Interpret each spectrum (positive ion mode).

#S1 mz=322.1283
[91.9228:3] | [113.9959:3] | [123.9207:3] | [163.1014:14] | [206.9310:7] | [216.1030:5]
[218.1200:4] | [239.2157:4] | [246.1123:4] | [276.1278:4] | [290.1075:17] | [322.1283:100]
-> Ion formula probably C16H20NO6+. This ion alone may not settle the call. Retention time: 37 s.

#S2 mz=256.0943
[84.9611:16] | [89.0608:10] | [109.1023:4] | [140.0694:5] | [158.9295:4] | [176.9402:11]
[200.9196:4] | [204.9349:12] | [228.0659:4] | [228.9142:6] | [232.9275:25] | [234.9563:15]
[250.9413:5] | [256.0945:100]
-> Reads as inorganic or metal-containing ion. Retention time: 78 s.

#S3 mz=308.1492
[80.0932:5] | [129.8825:6] | [151.1002:7] | [163.0994:100] C10H13NO+• | [164.1058:11] | [192.1046:33]
[200.1093:6] | [234.1144:21] C13H16NO3+ (C3H6O2 lost) | [262.1487:11] | [264.0244:5] | [286.9357:7] | [290.1381:78] C16H20NO4+ (H2O lost)
[291.1446:11]
-> Ion formula probably C16H22NO5+. This ion alone may not settle the call. Retention time: 97 s.

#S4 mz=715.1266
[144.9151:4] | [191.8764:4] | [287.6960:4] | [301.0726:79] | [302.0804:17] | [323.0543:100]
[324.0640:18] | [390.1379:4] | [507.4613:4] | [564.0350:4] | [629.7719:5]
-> Candidate ion formulas, none certain: C29H32O19P+ 0.30. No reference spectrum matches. Retention time: 127 s.

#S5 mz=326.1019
[89.0612:19] | [133.0865:4] | [181.1277:4] | [196.0779:8] | [270.0806:24] | [282.0805:18]
[298.0708:100] C16H12NO5+ (C2H4 lost) | [299.0787:16] C16H13NO5+• | [326.1021:97] C18H16NO5+ (precursor)
-> Ion formula C18H16NO5+; adduct and structure open. This scan alone may not settle the call. Retention time: 136 s.

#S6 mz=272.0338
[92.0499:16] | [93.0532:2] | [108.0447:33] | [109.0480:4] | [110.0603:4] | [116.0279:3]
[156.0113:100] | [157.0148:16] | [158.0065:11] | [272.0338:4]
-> Candidate ion formulas, none certain: C9H10N3O5S+ 0.88. Top candidate: [M+H]+ of C9H9N3O5S. If C9H10N3O5S+: assigned ions: 156.0113 C6H6NO2S+, 108.0447 C6H6NO+, 92.0499 C6H6N+. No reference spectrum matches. Retention time: 136 s.

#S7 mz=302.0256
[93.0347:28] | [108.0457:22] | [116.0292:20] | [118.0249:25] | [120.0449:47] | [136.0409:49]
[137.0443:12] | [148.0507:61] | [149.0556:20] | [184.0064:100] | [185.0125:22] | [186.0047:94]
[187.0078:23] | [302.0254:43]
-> Candidate ion formulas, none certain: C10H12N3O4S2+ 0.09. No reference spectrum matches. Retention time: 145 s.

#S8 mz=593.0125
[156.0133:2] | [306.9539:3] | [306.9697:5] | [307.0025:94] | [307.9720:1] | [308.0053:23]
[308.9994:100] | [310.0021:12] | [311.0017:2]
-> Ion formula probably C20H18Cl2N8NaO4S2+. What was isolated is the M+2 isotope of that ion. Retention time: 151 s.

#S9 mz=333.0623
[76.0506:1] | [137.0467:2] C5H5N4O+ | [149.0619:10] | [176.0462:1] | [199.2458:2] | [202.0043:2] C7H5N3NaOS+
[225.7391:1] | [333.0624:100] C12H14N4NaO4S+ (precursor)
-> Likely Sulfadimethoxine, COc1cc(NS(=O)(=O)c2ccc(N)cc2)nc(OC)n1 (C12H14N4O4S, [M+Na]+). Likely class: Benzene and substituted derivatives. This ion alone may not settle the call. Retention time: 196 s.

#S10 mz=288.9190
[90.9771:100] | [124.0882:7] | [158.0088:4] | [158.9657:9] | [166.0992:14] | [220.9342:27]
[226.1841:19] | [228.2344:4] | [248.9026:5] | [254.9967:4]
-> Reads as inorganic or metal-containing ion. Retention time: 224 s.

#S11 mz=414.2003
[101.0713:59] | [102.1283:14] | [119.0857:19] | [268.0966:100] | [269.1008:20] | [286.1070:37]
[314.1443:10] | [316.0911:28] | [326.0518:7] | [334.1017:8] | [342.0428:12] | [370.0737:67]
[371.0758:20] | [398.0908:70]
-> Fragments with one fitting formula: 119.0857 C9H11+, 102.1283 C6H16N+, 101.0713 C4H9N2O+. No confident formula. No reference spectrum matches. Retention time: 282 s.

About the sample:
Listed for the study as a whole: Homo sapiens, environmental samples
Mass spectrometer: Orbitrap (Q-Exactive)
Preparation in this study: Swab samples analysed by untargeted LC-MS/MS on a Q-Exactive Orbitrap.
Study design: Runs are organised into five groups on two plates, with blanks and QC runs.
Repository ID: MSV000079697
